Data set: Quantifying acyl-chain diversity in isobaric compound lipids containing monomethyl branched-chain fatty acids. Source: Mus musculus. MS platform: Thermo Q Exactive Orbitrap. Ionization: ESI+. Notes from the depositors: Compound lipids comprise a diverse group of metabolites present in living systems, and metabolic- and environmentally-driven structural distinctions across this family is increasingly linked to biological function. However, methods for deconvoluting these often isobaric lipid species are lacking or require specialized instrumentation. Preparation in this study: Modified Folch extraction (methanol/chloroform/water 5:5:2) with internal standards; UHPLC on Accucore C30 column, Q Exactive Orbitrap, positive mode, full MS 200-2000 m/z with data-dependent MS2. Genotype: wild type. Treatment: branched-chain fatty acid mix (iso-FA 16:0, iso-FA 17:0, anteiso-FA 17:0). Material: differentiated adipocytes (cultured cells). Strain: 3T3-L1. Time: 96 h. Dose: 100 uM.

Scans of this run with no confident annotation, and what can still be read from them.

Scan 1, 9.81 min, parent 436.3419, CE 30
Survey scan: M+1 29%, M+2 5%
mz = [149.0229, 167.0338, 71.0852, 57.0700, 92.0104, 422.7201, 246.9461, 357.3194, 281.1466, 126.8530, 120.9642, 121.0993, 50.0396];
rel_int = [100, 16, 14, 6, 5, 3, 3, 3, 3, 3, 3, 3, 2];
ion = ["C8H5O3+", "C8H7O4+", "C5H11+", "C4H9+", "", "", "", "", "", "", "", "", ""]
-> Ion C26H46NO4+, likely [M+NH4]+ of C26H42O4; structure open. Likely class: Benzene and substituted derivatives.
Structure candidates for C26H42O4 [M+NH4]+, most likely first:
  11% Dinonyl phthalate, CCCCCCCCCOC(=O)c1ccccc1C(=O)OCCCCCCCCC
  5% Octyl decyl phthalate, CCCCCCCCCCOC(=O)c1ccccc1C(=O)OCCCCCCCC
  4% 1-O-heptyl 2-O-undecyl benzene-1,2-dicarboxylate, CCCCCCCCCCCOC(=O)c1ccccc1C(=O)OCCCCCCC
  3% bis(2-ethylheptyl) benzene-1,2-dicarboxylate, CCCCCC(CC)COC(=O)c1ccccc1C(=O)OCC(CC)CCCCC
  77% other

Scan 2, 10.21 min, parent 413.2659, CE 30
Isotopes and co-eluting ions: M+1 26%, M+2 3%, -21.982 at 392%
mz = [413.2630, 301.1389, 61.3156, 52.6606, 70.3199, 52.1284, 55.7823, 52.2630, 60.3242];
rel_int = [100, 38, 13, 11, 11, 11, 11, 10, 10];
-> Composition C24H38NaO4+; not identified further. This scan alone may not settle the call.

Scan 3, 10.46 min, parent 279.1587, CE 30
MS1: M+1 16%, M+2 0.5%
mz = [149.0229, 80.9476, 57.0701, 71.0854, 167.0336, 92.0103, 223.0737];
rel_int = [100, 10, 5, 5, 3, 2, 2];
ion = ["C8H5O3+", "", "C4H9+", "C5H11+", "", "", ""]
-> Tentatively MEHP, CCCCC(CC)COC(=O)c1ccccc1C(=O)O (C16H22O4, [M+H]+). Likely class: Benzene and substituted derivatives.
Structure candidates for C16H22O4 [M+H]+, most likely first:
  65% MEHP, CCCCC(CC)COC(=O)c1ccccc1C(=O)O
  4% Octyl hydrogen phthalate, CCCCCCCCOC(=O)c1ccccc1C(=O)O
  31% other

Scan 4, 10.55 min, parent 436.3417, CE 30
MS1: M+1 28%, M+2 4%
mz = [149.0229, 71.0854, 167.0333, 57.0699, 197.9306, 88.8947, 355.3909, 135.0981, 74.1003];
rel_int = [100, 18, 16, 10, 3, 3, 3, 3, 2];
ion = ["C8H5O3+", "C5H11+", "C8H7O4+", "C4H9+", "", "", "", "", ""]
-> Ion C26H46NO4+, likely [M+NH4]+ of C26H42O4; structure open. Likely class: Benzene and substituted derivatives.
Structure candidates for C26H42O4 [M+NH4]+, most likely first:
  11% Dinonyl phthalate, CCCCCCCCCOC(=O)c1ccccc1C(=O)OCCCCCCCCC
  5% Octyl decyl phthalate, CCCCCCCCCCOC(=O)c1ccccc1C(=O)OCCCCCCCC
  4% 1-O-heptyl 2-O-undecyl benzene-1,2-dicarboxylate, CCCCCCCCCCCOC(=O)c1ccccc1C(=O)OCCCCCCC
  3% bis(2-ethylheptyl) benzene-1,2-dicarboxylate, CCCCCC(CC)COC(=O)c1ccccc1C(=O)OCC(CC)CCCCC
  77% other

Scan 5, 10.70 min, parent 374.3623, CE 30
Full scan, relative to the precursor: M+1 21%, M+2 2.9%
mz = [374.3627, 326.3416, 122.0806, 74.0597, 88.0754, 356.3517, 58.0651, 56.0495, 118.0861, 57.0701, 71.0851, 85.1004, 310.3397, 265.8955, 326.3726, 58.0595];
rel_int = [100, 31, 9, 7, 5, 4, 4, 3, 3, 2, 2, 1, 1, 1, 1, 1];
ion = ["C22H48NO3+ (precursor)", "C21H44NO+", "C4H12NO3+", "C3H8NO+", "C4H10NO+", "C22H46NO2+", "C3H8N+", "C3H6N+", "C5H12NO2+", "C4H9+", "C5H11+", "C6H13+", "", "", "", ""]
-> Tentatively N,N-bis(2-hydroxyethyl)octadecan-1-amine oxide, CCCCCCCCCCCCCCCCCC[N+]([O-])(CCO)CCO or a related isomer (C22H47NO3, [M+H]+). Likely class: Organonitrogen compounds.
Structure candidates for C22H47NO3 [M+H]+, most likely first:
  60% N,N-bis(2-hydroxyethyl)octadecan-1-amine oxide, CCCCCCCCCCCCCCCCCC[N+]([O-])(CCO)CCO
  40% other

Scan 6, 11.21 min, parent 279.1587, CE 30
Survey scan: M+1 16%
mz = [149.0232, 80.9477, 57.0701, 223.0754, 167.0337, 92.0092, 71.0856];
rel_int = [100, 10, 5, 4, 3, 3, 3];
ion = ["C8H5O3+", "", "C4H9+", "", "", "", ""]
-> Ion C16H23O4+, likely [M+H]+ of C16H22O4; structure open. Likely class: Benzene and substituted derivatives.
Structure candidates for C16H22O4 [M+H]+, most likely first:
  30% Dibutyl phthalate, CCCCOC(=O)c1ccccc1C(=O)OCCCC
  17% Diisobutyl phthalate, CC(C)COC(=O)c1ccccc1C(=O)OCC(C)C
  53% other

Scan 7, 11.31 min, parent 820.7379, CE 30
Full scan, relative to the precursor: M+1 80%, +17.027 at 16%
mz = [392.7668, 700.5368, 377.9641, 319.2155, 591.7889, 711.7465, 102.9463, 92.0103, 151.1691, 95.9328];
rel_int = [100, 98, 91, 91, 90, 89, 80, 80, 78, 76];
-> Ion formula probably C51H98NO6+. This scan alone may not settle the call. Some main peaks are unassigned, so the spectrum may be mixed.

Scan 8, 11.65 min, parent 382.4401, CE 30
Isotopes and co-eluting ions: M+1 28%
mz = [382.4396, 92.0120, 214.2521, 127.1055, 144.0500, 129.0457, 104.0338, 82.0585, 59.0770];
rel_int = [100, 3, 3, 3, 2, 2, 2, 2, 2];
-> Ion formula probably C26H56N+.

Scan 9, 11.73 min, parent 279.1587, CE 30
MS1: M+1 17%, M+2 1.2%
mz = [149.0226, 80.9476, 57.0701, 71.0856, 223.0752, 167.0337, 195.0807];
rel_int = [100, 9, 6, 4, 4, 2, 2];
ion = ["C8H5O3+", "", "C4H9+", "C5H11+", "", "", ""]
-> Tentatively MEHP, CCCCC(CC)COC(=O)c1ccccc1C(=O)O (C16H22O4, [M+H]+). Likely class: Benzene and substituted derivatives.
Structure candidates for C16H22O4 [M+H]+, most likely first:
  65% MEHP, CCCCC(CC)COC(=O)c1ccccc1C(=O)O
  4% Octyl hydrogen phthalate, CCCCCCCCOC(=O)c1ccccc1C(=O)O
  31% other

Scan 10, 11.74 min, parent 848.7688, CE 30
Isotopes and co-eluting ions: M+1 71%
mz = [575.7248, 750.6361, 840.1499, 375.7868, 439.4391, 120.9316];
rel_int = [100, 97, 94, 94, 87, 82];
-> Ion formula probably C53H102NO6+. Some main peaks are unassigned, so the spectrum may be mixed.

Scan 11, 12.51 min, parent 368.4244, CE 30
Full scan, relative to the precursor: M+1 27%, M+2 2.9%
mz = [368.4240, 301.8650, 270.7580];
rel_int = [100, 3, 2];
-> Ion formula probably C25H54N+. This scan alone may not settle the call.

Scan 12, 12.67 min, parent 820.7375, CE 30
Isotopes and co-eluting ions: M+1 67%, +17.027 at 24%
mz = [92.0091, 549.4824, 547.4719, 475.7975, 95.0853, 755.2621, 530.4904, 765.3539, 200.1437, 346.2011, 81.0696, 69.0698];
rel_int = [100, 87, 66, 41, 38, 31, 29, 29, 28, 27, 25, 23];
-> Ion formula probably C51H98NO6+.

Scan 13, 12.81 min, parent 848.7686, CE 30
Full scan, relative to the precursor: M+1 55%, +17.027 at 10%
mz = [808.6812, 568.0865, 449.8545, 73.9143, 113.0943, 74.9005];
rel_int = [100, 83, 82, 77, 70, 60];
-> Ion formula probably C53H102NO6+. Some main peaks are unassigned, so the spectrum may be mixed.

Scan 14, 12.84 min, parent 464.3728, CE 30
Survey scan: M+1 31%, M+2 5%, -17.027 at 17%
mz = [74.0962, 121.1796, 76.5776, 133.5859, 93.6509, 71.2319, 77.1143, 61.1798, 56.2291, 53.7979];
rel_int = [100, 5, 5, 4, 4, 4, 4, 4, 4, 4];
ion = ["C4H12N+", "", "", "", "", "", "", "", "", ""]
-> Ion formula probably C28H50NO4+. This scan alone may not settle the call.

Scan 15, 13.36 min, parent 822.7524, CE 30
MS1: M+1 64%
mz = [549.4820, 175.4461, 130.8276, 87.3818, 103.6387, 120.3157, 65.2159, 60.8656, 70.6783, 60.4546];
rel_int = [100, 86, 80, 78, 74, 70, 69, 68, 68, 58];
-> Ion formula probably C51H100NO6+. This scan alone may not settle the call. Some main peaks are unassigned, so the spectrum may be mixed.

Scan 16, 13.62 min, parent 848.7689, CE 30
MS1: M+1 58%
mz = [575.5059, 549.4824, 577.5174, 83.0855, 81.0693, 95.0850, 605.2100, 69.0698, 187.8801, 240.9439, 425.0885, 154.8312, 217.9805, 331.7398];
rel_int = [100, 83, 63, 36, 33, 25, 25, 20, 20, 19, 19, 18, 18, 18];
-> Composition C53H102NO6+; not identified further.

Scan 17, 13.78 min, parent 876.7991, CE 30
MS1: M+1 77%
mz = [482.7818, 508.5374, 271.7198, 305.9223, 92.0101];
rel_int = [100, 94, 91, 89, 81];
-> Ion formula probably C55H106NO6+. This scan alone may not settle the call. Some main peaks are unassigned, so the spectrum may be mixed.

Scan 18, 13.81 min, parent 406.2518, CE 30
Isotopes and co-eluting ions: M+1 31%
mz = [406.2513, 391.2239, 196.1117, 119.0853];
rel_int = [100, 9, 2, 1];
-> Ion formula probably C30H32N+.

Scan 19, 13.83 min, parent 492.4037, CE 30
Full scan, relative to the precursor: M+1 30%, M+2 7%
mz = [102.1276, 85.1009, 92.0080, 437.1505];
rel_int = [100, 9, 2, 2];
ion = ["", "C6H13+", "", ""]
-> Ion formula probably C30H54NO4+. This scan alone may not settle the call.

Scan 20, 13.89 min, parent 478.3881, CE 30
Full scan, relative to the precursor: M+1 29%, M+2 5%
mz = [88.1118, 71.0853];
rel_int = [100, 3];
ion = ["C5H14N+", ""]
-> Ion formula probably C29H52NO4+.

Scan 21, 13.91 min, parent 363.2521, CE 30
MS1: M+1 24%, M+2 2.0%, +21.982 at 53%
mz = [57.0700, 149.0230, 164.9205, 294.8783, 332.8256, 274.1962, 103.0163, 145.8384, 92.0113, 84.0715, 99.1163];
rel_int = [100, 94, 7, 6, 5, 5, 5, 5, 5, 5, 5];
ion = ["C4H9+", "C8H5O3+", "", "", "", "", "", "", "", "", "C7H15+"]
-> Tentatively Diheptyl phthalate, CCCCCCCOC(=O)c1ccccc1C(=O)OCCCCCCC or a related isomer (C22H34O4, [M+H]+). Likely class: Benzene and substituted derivatives.
Structure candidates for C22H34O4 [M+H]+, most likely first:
  30% Diisoheptyl phthalate, CC(C)CCCCOC(=O)c1ccccc1C(=O)OCCCCC(C)C
  13% Diheptyl phthalate, CCCCCCCOC(=O)c1ccccc1C(=O)OCCCCCCC
  8% bis(4,4-dimethylpentyl) benzene-1,2-dicarboxylate, CC(C)(C)CCCOC(=O)c1ccccc1C(=O)OCCCC(C)(C)C
  5% bis(2-ethylpentyl) benzene-1,2-dicarboxylate, CCCC(CC)COC(=O)c1ccccc1C(=O)OCC(CC)CCC
  5% bis(4-methylhexyl) benzene-1,2-dicarboxylate, CCC(C)CCCOC(=O)c1ccccc1C(=O)OCCCC(C)CC
  39% other

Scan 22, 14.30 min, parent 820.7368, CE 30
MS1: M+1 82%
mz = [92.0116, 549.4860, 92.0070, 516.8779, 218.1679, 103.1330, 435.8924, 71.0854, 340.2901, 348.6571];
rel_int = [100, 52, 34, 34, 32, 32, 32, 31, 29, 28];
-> Ion formula probably C51H98NO6+.

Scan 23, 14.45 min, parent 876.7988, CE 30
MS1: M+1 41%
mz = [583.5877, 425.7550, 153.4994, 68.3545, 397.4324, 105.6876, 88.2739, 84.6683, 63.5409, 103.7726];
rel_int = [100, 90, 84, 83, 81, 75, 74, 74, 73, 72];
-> Ion formula probably C55H106NO6+. This scan alone may not settle the call. Some main peaks are unassigned, so the spectrum may be mixed.

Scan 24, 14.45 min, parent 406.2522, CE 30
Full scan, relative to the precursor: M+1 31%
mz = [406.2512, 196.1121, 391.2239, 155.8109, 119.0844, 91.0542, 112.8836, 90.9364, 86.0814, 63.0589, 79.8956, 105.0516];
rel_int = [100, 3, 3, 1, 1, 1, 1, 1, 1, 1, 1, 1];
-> Likely diAMS, CC(C)(c1ccccc1)c1ccc(Nc2ccc(C(C)(C)c3ccccc3)cc2)cc1 (C30H31N, [M+H]+).

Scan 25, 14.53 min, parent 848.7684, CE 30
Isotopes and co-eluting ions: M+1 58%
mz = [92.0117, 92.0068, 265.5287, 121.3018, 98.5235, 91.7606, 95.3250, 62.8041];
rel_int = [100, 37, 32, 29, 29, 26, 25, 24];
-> Ion formula probably C53H102NO6+. This scan alone may not settle the call. Some main peaks are unassigned, so the spectrum may be mixed.
